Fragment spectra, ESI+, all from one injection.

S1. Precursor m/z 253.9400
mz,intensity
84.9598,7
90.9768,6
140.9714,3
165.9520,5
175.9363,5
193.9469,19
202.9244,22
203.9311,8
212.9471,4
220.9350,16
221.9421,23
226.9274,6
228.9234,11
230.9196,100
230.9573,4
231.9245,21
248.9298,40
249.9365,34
Likely inorganic or metal-containing ion. Retention time: 0.6 min.

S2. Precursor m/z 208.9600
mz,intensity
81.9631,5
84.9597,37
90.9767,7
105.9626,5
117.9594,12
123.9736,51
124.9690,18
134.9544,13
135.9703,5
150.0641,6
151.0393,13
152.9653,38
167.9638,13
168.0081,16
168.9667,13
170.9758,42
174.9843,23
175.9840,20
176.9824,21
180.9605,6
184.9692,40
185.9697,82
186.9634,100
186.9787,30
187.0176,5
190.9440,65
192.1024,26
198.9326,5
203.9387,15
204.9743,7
Likely inorganic or metal-containing ion. Retention time: 0.6 min.

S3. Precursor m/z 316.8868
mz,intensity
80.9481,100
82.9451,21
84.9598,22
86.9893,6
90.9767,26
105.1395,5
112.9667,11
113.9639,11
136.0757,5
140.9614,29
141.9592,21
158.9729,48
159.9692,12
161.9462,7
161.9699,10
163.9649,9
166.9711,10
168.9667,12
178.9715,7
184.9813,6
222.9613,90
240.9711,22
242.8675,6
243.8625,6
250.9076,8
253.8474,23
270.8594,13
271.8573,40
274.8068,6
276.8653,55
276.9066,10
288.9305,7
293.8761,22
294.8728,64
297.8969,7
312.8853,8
Likely inorganic or metal-containing ion. Retention time: 0.6 min.

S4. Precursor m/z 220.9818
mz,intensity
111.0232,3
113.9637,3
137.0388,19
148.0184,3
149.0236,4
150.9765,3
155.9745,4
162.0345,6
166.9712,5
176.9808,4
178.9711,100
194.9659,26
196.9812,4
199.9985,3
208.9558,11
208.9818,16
Likely inorganic or metal-containing ion. Retention time: 0.7 min.

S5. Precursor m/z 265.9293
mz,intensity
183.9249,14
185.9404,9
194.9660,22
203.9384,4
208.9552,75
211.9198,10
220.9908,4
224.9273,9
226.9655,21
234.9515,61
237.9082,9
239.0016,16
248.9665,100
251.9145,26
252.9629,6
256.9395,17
Likely inorganic or metal-containing ion. Retention time: 0.9 min.

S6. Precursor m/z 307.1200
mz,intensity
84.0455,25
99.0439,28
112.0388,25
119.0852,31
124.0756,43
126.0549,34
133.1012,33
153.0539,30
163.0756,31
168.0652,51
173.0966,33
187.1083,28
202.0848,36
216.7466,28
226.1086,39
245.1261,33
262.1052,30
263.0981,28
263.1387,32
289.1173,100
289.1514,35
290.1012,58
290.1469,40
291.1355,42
Low-mass fragments fit 133.1012 C10H13+, 126.0549 C6H8NO2+, 124.0756 C7H10NO+, 119.0852 C9H11+, 112.0388 C5H6NO2+. Retention time: 2.1 min.

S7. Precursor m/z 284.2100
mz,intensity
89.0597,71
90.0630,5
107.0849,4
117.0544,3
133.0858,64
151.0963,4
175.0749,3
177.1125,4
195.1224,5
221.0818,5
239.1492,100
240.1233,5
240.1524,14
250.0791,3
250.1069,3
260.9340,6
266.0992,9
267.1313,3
Not annotated. Retention time: 2.4 min.

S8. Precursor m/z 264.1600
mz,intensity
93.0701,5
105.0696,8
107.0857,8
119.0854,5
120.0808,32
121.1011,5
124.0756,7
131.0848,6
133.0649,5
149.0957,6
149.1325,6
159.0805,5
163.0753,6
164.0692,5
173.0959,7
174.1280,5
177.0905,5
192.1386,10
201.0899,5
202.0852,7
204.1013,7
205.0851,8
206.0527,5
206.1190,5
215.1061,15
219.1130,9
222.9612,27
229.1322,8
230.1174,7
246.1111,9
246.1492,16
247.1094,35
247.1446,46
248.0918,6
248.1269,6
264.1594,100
Best ion formula, uncertain: C15H22NO3+. This spectrum alone may not be enough to confirm it. Retention time: 3.0 min.
Peak assignments: 264.1594 C15H22NO3+ precursor; 248.1269 C14H18NO3+ (CH4 lost); 246.1492 C15H20NO2+ (H2O lost); 230.1174 C14H16NO2+ (CH6O lost); 215.1061 C14H15O2+ (CH7NO lost); 205.0851 C12H13O3+ (C3H9N lost); 204.1013 C12H14NO2+ (C3H8O lost); 192.1386 C12H18NO+ (C3H4O2 lost); 177.0905 C11H13O2+ (C4H9NO lost); 174.1280 C12H16N+ (C3H6O3 lost); 173.0959 C12H13O+ (C3H9NO2 lost); 163.0753 C10H11O2+ (C5H11NO lost); 159.0805 C11H11O+ (C4H11NO2 lost); 149.1325 C11H17+ (C4H5NO3 lost); 149.0957 C10H13O+ (C5H9NO2 lost); 133.0649 C9H9O+ (C6H13NO2 lost); 131.0848 C10H11+ (C5H11NO3 lost); 124.0756 C7H10NO+ (C8H12O2 lost); 121.1011 C9H13+ (C6H9NO3 lost); 120.0808 C8H10N+ (C7H12O3 lost); 119.0854 C9H11+ (C6H11NO3 lost); 107.0857 C8H11+ (C7H11NO3 lost); 105.0696 C8H9+ (C7H13NO3 lost); 93.0701 C7H9+ (C8H13NO3 lost)

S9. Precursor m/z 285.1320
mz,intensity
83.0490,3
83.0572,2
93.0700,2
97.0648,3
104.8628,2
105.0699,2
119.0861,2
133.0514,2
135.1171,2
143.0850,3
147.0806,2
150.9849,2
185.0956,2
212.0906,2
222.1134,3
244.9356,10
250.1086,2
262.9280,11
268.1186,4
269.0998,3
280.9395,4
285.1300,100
Neutral losses: C6H12O6 to 105.0699. Low-mass fragments fit 143.0850 C11H11+, 135.1171 C10H15+, 119.0861 C9H11+, 105.0699 C8H9+, 97.0648 C6H9O+, 93.0700 C7H9+. Retention time: 3.1 min.

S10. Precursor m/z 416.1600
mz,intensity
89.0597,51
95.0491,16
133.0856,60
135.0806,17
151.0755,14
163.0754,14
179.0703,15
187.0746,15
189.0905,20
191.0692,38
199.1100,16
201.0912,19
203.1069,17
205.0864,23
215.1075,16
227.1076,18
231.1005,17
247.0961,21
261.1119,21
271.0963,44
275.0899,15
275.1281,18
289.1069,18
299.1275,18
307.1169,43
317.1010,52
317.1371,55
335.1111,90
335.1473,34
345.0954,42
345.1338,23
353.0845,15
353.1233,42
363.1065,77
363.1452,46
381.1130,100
Low-mass fragments fit 135.0806 C9H11O+, 95.0491 C6H7O+, 89.0597 C4H9O2+. Possible markers: 89.0597 (polyethylene glycol unit). Retention time: 3.5 min.

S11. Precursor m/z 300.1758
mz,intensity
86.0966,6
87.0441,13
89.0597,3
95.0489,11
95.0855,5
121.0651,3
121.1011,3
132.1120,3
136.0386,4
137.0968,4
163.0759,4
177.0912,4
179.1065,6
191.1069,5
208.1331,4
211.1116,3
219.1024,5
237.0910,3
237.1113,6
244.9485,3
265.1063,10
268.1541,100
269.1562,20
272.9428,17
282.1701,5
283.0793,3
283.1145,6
Low-mass fragments fit 95.0855 C7H11+, 87.0441 C4H7O2+, 86.0966 C5H12N+. Retention time: 3.6 min.

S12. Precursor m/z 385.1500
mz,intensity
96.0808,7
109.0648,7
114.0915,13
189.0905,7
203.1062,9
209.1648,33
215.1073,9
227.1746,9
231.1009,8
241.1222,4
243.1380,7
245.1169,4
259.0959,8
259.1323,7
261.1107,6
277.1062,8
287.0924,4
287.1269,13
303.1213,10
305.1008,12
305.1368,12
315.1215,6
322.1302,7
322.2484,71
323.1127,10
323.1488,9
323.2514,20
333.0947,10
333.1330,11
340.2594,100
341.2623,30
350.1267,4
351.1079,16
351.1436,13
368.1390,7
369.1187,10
Best ion formula, uncertain: C18H25O9+. This ion alone may not settle the call. Much of the strong signal is not assigned to this ion. Retention time: 3.7 min.

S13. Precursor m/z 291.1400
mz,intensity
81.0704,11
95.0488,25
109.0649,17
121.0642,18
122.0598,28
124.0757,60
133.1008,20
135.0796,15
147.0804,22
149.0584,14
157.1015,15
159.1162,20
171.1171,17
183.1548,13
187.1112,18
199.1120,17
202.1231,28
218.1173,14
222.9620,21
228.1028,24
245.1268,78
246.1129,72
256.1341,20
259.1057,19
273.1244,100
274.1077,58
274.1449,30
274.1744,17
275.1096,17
Low-mass fragments fit 171.1171 C13H15+, 159.1162 C12H15+, 157.1015 C12H13+, 133.1008 C10H13+, 109.0649 C7H9O+, 81.0704 C6H9+. Retention time: 3.8 min.

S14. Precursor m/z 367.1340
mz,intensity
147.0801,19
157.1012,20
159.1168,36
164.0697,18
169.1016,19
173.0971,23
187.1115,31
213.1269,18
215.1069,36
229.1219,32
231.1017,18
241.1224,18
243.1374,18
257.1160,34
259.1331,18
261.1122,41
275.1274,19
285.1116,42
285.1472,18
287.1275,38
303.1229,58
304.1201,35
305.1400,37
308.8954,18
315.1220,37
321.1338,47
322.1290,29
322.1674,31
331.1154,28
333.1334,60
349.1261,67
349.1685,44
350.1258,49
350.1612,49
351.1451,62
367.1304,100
Low-mass fragments fit 169.1016 C13H13+, 159.1168 C12H15+, 157.1012 C12H13+. Retention time: 4.1 min.

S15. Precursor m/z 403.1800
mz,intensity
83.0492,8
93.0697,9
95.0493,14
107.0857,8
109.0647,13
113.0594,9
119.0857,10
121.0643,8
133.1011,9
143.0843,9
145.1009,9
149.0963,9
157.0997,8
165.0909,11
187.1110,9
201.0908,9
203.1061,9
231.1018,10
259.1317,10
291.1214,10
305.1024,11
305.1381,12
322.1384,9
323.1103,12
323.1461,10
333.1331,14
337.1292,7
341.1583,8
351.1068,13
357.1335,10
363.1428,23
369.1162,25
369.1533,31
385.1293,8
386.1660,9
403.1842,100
Low-mass fragments fit 149.0963 C10H13O+, 145.1009 C11H13+, 133.1011 C10H13+, 119.0857 C9H11+, 107.0857 C8H11+, 95.0493 C6H7O+, 93.0697 C7H9+, 83.0492 C5H7O+. Retention time: 4.5 min.

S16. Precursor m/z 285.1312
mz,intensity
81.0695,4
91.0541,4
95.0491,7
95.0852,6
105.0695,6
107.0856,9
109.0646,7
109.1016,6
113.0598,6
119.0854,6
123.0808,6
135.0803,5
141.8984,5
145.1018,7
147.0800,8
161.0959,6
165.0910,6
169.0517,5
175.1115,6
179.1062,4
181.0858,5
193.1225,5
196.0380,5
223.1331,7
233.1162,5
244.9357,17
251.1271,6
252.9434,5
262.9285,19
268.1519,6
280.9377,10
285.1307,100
Low-mass fragments fit 145.1018 C11H13+, 123.0808 C8H11O+, 119.0854 C9H11+, 113.0598 C6H9O2+, 109.1016 C8H13+, 107.0856 C8H11+, 105.0695 C8H9+, 95.0852 C7H11+, 95.0491 C6H7O+, 91.0541 C7H7+, 81.0695 C6H9+. Possible markers: 91.0541 (benzyl or tropylium). Retention time: 5.1 min.

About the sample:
Source given for the study: environmental samples
Mass spectrometer: Q Exactive
Preparation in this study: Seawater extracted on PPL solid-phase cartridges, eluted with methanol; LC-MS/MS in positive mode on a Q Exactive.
Extract: PPL solid-phase extraction
Method: positive mode
Material: seawater dissolved organic matter
Dataset: Marine DOM Hawaii K-Bay Survey
